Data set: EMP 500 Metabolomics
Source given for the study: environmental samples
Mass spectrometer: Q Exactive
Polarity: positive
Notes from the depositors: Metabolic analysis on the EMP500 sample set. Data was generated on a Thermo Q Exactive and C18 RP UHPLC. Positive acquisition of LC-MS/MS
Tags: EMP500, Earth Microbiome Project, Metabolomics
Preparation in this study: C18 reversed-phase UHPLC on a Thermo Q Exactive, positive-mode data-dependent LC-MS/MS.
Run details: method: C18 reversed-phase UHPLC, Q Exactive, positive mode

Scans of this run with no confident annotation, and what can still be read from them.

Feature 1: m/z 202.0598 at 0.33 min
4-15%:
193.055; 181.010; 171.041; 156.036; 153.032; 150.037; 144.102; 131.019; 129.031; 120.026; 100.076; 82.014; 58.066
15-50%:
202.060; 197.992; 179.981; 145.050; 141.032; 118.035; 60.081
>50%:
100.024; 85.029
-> Best ion formula, uncertain: C6H14NNaO3P+. Another ion of the same compound would help confirm this.

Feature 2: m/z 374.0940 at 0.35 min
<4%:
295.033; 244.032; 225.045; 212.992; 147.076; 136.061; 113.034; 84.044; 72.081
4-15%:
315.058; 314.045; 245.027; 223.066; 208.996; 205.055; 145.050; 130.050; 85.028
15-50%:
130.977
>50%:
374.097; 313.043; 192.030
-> Low-mass fragments fit 130.050 C5H8NO3+, 85.028 C4H5O2+. Ranked ion formulas (unconfirmed): C18H14F2N3O4+ 0.09. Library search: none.

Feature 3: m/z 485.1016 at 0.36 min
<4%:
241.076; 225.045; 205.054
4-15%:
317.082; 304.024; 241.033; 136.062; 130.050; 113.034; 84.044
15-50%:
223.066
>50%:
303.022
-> Low-mass fragments fit 130.050 C5H8NO3+, 84.044 C4H6NO+. No formula scored well. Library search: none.

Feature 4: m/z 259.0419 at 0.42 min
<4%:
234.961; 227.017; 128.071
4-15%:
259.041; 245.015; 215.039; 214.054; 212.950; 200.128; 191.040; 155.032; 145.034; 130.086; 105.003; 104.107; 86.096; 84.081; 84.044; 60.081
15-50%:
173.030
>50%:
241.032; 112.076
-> Best ion formula, uncertain: C8H12NaO8+. A better scan would help confirm this.

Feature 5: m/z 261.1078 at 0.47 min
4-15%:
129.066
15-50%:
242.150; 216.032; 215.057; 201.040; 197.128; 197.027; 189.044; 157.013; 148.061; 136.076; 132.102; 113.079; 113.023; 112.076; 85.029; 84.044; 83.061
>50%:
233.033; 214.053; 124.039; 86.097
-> Best ion formula, uncertain: C10H17N2O6+. This spectrum alone may not be enough to confirm it. Confidence 0.59.
Peak formulas, by exact mass: m/z 83.061 C4H7N2+; m/z 84.044 C4H6NO+; m/z 85.029 C4H5O2+; m/z 86.097 C5H12N+; m/z 112.076 C6H10NO+; m/z 113.023 C5H5O3+; m/z 124.039 C6H6NO2+; m/z 129.066 C5H9N2O2+; m/z 132.102 C6H14NO2+; m/z 136.076 C8H10NO+; m/z 148.061 C5H10NO4+; m/z 157.013 C6H5O5+; m/z 201.040 C8H9O6+

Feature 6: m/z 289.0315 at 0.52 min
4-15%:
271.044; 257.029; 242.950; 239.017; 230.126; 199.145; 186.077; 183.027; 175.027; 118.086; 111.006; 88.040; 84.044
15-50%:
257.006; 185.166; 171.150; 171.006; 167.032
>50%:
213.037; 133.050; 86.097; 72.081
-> Mass differences fit CH4O to 257.006. Low-mass fragments fit 88.040 C3H6NO2+, 86.097 C5H12N+, 84.044 C4H6NO+, 72.081 C4H10N+. Often a marker: 86.097 (leucine or isoleucine immonium); isomers are possible. No formula scored well. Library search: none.

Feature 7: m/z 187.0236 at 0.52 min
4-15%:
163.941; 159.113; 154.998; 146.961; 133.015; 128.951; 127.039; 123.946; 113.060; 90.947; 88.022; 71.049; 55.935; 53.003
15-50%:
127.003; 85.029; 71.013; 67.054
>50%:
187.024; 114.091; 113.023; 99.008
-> Best ion formula, uncertain: C7H7O6+. Confidence 0.76.
Peak formulas, by exact mass: m/z 53.003 C3HO+; m/z 71.013 C3H3O2+; m/z 71.049 C4H7O+; m/z 85.029 C4H5O2+; m/z 99.008 C4H3O3+; m/z 113.023 C5H5O3+; m/z 127.003 C5H3O4+; m/z 187.024 precursor

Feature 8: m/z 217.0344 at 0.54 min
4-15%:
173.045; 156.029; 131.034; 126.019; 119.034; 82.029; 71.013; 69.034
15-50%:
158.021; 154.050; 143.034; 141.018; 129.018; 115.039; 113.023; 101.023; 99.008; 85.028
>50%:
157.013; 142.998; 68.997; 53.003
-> Best ion formula, uncertain: C8H9O7+. Confidence 0.59.
Candidates for C8H8O7 [M+H]+, with the chance of each: [(3R,4R)-4-acetyloxy-2,5-dioxooxolan-3-yl] acetate, CC(=O)OC1C(=O)OC(=O)C1OC(C)=O 4%; dimethyl (2S)-4-hydroxy-5-oxo-2H-furan-2,3-dicarboxylate, COC(=O)C1=C(O)C(=O)OC1C(=O)OC 4%; [3-(formyloxymethyl)-2,5-dioxooxolan-3-yl]methyl formate, O=COCC1(COC=O)CC(=O)OC1=O 4%; none of these 88%
Peak formulas, by exact mass: m/z 53.003 C3HO+; m/z 68.997 C3HO2+; m/z 69.034 C4H5O+; m/z 71.013 C3H3O2+; m/z 85.028 C4H5O2+; m/z 99.008 C4H3O3+; m/z 101.023 C4H5O3+; m/z 113.023 C5H5O3+; m/z 115.039 C5H7O3+; m/z 119.034 C4H7O4+; m/z 129.018 C5H5O4+; m/z 131.034 C5H7O4+; m/z 141.018 C6H5O4+; m/z 142.998 C5H3O5+; m/z 143.034 C6H7O4+; m/z 157.013 C6H5O5+; m/z 158.021 C6H6O5+•; m/z 173.045 C7H9O5+

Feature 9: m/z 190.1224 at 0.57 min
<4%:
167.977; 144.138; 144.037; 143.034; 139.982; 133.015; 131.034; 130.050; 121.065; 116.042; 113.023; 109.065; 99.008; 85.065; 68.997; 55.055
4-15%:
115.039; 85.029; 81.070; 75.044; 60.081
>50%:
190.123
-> Best ion formula, uncertain: C12H16NO+.

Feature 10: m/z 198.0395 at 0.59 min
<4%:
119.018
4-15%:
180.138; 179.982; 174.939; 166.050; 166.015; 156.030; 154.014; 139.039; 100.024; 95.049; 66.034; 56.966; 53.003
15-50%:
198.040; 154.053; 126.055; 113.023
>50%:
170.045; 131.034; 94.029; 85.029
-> Ion C8H8NO5+, likely [M+H]+ of C8H7NO5; structure open. Confidence 0.78.
Candidates for C8H7NO5 [M+H]+, with the chance of each: 5-Nitrovanillin, COc1cc(C=O)cc([N+](=O)[O-])c1O 13%; none of these 87%
Peak formulas, by exact mass: m/z 53.003 C3HO+; m/z 66.034 C4H4N+; m/z 85.029 C4H5O2+; m/z 94.029 C5H4NO+; m/z 95.049 C6H7O+; m/z 113.023 C5H5O3+; m/z 126.055 C6H8NO2+; m/z 131.034 C5H7O4+; m/z 139.039 C7H7O3+; m/z 154.014 C6H4NO4+; m/z 156.030 C6H6NO4+; m/z 170.045 C7H8NO4+; m/z 198.040 precursor

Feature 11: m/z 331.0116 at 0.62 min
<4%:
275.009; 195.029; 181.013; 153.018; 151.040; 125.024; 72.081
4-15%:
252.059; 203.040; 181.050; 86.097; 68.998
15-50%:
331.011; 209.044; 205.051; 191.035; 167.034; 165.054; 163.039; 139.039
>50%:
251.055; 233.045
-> Mass differences fit SO3 to 251.055. Low-mass fragments fit 139.039 C7H7O3+, 86.097 C5H12N+. No formula scored well. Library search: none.

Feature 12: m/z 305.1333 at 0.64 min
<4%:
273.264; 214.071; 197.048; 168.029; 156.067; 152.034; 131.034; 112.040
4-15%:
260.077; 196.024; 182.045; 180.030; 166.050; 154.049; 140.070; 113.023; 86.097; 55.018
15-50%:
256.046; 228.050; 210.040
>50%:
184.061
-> Ion C12H21N2O7+, likely [M+H]+ of C12H20N2O7; structure open. A better scan would help confirm this. Confidence 0.74.
Candidates for C12H20N2O7 [M+H]+, with the chance of each: 2-[[(1S)-1-carboxypentyl]carbamoylamino]pentanedioic acid, CCCCC(NC(=O)NC(CCC(=O)O)C(=O)O)C(=O)O 10%; CC(C)CC(NC(=O)NC(CCC(=O)O)C(=O)O)C(=O)O 3%; none of these 87%
Peak formulas, by exact mass: m/z 55.018 C3H3O+; m/z 86.097 C5H12N+; m/z 113.023 C5H5O3+; m/z 140.070 C7H10NO2+; m/z 154.049 C7H8NO3+; m/z 166.050 C8H8NO3+; m/z 184.061 C8H10NO4+; m/z 210.040 C9H8NO5+; m/z 228.050 C9H10NO6+; m/z 260.077 C10H14NO7+

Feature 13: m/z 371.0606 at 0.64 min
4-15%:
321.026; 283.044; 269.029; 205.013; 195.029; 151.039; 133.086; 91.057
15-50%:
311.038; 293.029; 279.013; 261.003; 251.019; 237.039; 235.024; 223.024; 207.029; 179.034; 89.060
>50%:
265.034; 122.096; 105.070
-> Ion C15H15O11+, likely [M+H]+ of C15H14O11; structure open. Confidence 0.89.
Peak formulas, by exact mass: m/z 89.060 C4H9O2+; m/z 105.070 C8H9+; m/z 151.039 C8H7O3+; m/z 179.034 C9H7O4+; m/z 195.029 C9H7O5+; m/z 207.029 C10H7O5+; m/z 223.024 C10H7O6+; m/z 235.024 C11H7O6+; m/z 237.039 C11H9O6+; m/z 251.019 C11H7O7+; m/z 265.034 C12H9O7+; m/z 269.029 C11H9O8+; m/z 279.013 C12H7O8+; m/z 283.044 C12H11O8+; m/z 293.029 C13H9O8+; m/z 321.026 C14H9O9+

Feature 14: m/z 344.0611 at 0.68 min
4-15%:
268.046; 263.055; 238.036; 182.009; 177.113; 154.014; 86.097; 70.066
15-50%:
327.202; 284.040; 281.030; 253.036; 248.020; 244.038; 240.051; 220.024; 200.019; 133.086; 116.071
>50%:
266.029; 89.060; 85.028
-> Mass differences fit C2H4O2 to 284.040. Ranked ion formulas (unconfirmed): C13H14NO10+ 0.84. Assuming C13H14NO10+: main product ions: 284.040 C11H10NO8+, 281.030 C12H9O8+, 268.046 C11H10NO7+, 266.029 C11H8NO7+, 253.036 C11H9O7+, 248.020 C11H6NO6+, 240.051 C10H10NO6+, 238.036 C10H8NO6+, 220.024 C10H6NO5+, 200.019 C7H6NO6+, 182.009 C7H4NO5+, 154.014 C6H4NO4+, 116.071 C5H10NO2+, 89.060 C4H9O2+, 85.028 C4H5O2+, 70.066 C4H8N+. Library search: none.

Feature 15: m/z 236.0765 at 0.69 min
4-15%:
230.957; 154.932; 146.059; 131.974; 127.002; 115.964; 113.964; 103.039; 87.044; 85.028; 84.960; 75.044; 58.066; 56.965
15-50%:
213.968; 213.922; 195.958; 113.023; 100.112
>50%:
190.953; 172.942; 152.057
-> Composition C8H14NO7+; not identified further. Another ion of the same compound would help confirm this.

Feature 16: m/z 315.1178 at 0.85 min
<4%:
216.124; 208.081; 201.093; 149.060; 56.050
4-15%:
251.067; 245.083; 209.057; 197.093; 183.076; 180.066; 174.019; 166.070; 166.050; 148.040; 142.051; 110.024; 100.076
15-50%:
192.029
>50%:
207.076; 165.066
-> Best ion formula, uncertain: C13H19N2O7+. Confidence 0.81.
Peak formulas, by exact mass: m/z 100.076 C5H10NO+; m/z 110.024 C5H4NO2+; m/z 142.051 C6H8NO3+; m/z 148.040 C8H6NO2+; m/z 165.066 C8H9N2O2+; m/z 166.050 C8H8NO3+; m/z 180.066 C9H10NO3+; m/z 183.076 C8H11N2O3+; m/z 197.093 C9H13N2O3+; m/z 207.076 C10H11N2O3+; m/z 251.067 C11H11N2O5+

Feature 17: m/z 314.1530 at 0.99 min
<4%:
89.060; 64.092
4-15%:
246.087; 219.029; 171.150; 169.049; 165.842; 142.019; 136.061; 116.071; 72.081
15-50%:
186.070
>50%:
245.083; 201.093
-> Ranked ion formulas (unconfirmed): C14H24N3O3S+ 0.62. Top candidate: [M+H]+ of C14H23N3O3S. Assuming C14H24N3O3S+: peaks explained: 186.070 C7H12N3OS+, 171.150 C9H19N2O+, 116.071 C5H10NO2+, 72.081 C4H10N+. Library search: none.

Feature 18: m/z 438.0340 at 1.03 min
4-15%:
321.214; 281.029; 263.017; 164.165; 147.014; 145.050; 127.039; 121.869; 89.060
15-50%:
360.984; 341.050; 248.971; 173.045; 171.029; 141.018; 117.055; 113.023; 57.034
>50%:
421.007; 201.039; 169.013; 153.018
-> Low-mass fragments fit 117.055 C5H9O3+, 113.023 C5H5O3+, 89.060 C4H9O2+, 57.034 C3H5O+. Ranked ion formulas (unconfirmed): C14H18NO11P2+ 0.13. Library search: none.

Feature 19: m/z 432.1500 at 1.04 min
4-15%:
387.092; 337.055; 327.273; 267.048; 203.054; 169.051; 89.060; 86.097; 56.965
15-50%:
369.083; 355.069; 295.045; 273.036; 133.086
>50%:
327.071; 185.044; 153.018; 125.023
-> Best ion formula, uncertain: C18H26NO11+. Confidence 0.51.
Peak formulas, by exact mass: m/z 86.097 C5H12N+; m/z 89.060 C4H9O2+; m/z 125.023 C6H5O3+; m/z 133.086 C6H13O3+; m/z 153.018 C7H5O4+; m/z 185.044 C8H9O5+; m/z 327.071 C14H15O9+; m/z 337.055 C15H13O9+; m/z 369.083 C16H17O10+; m/z 387.092 C16H19O11+

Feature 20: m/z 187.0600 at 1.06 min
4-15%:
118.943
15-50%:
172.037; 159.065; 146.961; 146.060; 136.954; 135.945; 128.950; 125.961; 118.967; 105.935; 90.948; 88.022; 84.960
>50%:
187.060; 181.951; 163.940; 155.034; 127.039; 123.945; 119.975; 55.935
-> Ion C8H11O5+, likely [M+H]+ of C8H10O5; structure open. Much of the strong signal is not assigned to this ion.

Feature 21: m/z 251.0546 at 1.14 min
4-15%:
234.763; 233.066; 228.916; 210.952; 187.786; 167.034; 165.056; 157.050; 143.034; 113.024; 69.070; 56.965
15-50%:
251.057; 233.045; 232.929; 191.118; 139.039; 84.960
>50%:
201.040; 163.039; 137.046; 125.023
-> Best ion formula, uncertain: C12H11O6+. Confidence 0.81.
Candidates for C12H10O6 [M+H]+, with the chance of each: Difucol, Oc1cc(O)c(-c2c(O)cc(O)cc2O)c(O)c1 34%; 5-(2,4,5-trihydroxyphenyl)benzene-1,2,4-triol, Oc1cc(O)c(-c2cc(O)c(O)cc2O)cc1O 5%; 5-[1-(5-carboxyfuran-2-yl)ethyl]furan-2-carboxylic acid, CC(c1ccc(C(=O)O)o1)c1ccc(C(=O)O)o1 4%; none of these 57%
Peak formulas, by exact mass: m/z 113.024 C5H5O3+; m/z 125.023 C6H5O3+; m/z 139.039 C7H7O3+; m/z 143.034 C6H7O4+; m/z 163.039 C9H7O3+; m/z 165.056 C9H9O3+; m/z 167.034 C8H7O4+; m/z 201.040 C8H9O6+; m/z 233.045 C12H9O5+; m/z 251.057 precursor

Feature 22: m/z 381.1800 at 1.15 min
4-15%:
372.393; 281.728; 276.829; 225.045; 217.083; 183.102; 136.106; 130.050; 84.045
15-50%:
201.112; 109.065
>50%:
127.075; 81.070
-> Ion C22H25N2O4+, likely [M+H]+ of C22H24N2O4; structure open. Confidence 0.80.
Candidates for C22H24N2O4 [M+H]+, with the chance of each: Cc1cccc(NC(=O)c2ccccc2NC(=O)C2CCCCC2C(=O)O)c1 25%; Cc1ccc(NC(=O)c2ccc(NC(=O)C3CCCCC3C(=O)O)cc2)cc1 13%; Cc1ccc(NC(=O)c2ccccc2NC(=O)C2CCCCC2C(=O)O)cc1 9%; none of these 53%
Peak formulas, by exact mass: m/z 81.070 C6H9+; m/z 84.045 C4H6NO+; m/z 109.065 C7H9O+; m/z 127.075 C7H11O2+; m/z 130.050 C5H8NO3+; m/z 183.102 C10H15O3+; m/z 201.112 C10H17O4+
